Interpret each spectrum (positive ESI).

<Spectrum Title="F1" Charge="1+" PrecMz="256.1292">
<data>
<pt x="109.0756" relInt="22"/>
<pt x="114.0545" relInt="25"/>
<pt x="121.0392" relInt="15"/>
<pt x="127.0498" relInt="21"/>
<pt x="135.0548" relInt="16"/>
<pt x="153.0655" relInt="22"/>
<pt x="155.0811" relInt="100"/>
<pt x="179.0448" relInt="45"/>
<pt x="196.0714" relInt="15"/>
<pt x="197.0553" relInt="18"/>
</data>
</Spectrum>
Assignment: Tentative composition C11H18N3O4+. Elutes at 113 s.
Fragment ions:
197.0553 C8H9N2O4+ loss of C3H9N
196.0714 C8H10N3O3+ loss of C3H8O
179.0448 C8H7N2O3+ loss of C3H11NO
155.0811 C7H11N2O2+
153.0655 C7H9N2O2+
135.0548 C7H7N2O+
127.0498 C5H7N2O2+
121.0392 C6H5N2O+
114.0545 C5H8NO2+
109.0756 C6H9N2+

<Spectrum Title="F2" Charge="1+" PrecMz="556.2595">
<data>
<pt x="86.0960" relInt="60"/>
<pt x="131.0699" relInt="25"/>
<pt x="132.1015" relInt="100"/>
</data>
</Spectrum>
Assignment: Tentative composition C23H42NO14+. Elutes at 114 s.
Fragment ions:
132.1015 C6H14NO2+
131.0699 C6H11O3+
86.0960 C5H12N+

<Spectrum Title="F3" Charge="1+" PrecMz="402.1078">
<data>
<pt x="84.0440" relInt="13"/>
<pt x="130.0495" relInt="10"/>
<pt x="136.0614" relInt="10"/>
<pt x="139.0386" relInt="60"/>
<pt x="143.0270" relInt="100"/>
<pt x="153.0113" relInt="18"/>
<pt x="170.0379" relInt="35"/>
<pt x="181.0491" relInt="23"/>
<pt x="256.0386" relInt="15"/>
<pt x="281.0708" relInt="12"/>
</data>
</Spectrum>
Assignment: Likely formula C14H19N5O7S ([M+H]+, ion C14H20N5O7S+). Likely class: Carboxylic acids and derivatives. This scan alone may not settle the call. Elutes at 114 s.
Fragment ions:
256.0386 C9H10N3O4S+
181.0491 C9H9O4+
170.0379 C6H8N3OS+
153.0113 C6H5N2OS+
143.0270 C5H7N2OS+
139.0386 C7H7O3+
136.0614 C5H6N5+
130.0495 C5H8NO3+
84.0440 C4H6NO+

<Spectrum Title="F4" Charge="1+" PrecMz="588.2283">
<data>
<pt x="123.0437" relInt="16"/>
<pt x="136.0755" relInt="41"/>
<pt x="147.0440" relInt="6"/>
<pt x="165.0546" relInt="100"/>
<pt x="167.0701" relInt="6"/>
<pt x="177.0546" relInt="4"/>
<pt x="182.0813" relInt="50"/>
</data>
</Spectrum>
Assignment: Tentative composition C26H38NO14+. Another ion of the same compound would help confirm this. Elutes at 114 s.
Fragment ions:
182.0813 C9H12NO3+
177.0546 C10H9O3+
167.0701 C9H11O3+
165.0546 C9H9O3+
147.0440 C9H7O2+
136.0755 C8H10NO+
123.0437 C7H7O2+

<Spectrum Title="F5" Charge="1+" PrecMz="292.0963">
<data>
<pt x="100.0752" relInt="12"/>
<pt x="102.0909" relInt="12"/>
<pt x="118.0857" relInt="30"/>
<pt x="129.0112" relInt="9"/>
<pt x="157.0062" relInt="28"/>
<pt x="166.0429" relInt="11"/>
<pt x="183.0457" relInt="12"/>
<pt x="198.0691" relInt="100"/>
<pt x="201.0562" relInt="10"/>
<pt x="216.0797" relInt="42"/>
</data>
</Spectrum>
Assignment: Tentative composition C10H18N3O5S+. Elutes at 111 s.
Fragment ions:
216.0797 C8H14N3O2S+ loss of C2H4O3
201.0562 C7H11N3O2S+•
198.0691 C8H12N3OS+ loss of C2H6O4
183.0457 C7H9N3OS+•
166.0429 C7H8N3S+
157.0062 C5H5N2O2S+
129.0112 C4H5N2OS+
118.0857 C5H12NO2+
102.0909 C5H12NO+
100.0752 C5H10NO+
Chance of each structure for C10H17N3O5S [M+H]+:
COS(=O)c1ncc(C(O)C(C(=O)[O-])[N+](C)(C)C)[nH]1 (in silico), p=0.12
none of these, p=0.88

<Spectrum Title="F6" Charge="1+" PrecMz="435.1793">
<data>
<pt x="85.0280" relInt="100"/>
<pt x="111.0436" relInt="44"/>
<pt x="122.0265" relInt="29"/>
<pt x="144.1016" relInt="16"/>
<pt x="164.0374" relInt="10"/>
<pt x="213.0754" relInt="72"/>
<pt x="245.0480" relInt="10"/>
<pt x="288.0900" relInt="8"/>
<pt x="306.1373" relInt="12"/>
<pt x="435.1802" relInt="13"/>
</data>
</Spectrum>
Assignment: Fragments with one fitting formula: 144.1016 C7H14NO2+, 111.0436 C6H7O2+, 85.0280 C4H5O2+. Elutes at 114 s.

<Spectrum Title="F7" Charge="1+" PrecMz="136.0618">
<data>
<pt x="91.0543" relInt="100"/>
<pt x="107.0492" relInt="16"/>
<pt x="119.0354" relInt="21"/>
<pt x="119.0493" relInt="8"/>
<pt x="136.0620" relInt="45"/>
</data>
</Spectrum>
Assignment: Ion formula C5H6N5+; adduct and structure open. Some main peaks are unassigned, so the spectrum may be mixed. Elutes at 113 s.

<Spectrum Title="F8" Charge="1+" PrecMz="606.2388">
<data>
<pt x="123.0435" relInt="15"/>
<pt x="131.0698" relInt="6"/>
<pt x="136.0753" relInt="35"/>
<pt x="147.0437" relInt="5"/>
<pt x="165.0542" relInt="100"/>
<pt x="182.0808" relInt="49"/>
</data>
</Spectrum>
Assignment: Tentative composition C26H40NO15+. Elutes at 114 s.
Fragment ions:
182.0808 C9H12NO3+
165.0542 C9H9O3+
147.0437 C9H7O2+
136.0753 C8H10NO+
131.0698 C6H11O3+
123.0435 C7H7O2+

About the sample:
Instrument: Orbitrap Fusion
Study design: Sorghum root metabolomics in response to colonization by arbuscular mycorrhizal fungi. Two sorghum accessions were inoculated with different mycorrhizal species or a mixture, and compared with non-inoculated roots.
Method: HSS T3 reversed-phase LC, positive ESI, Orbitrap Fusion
Run type: pooled QC
Study: Sorghum Root Metabolomics
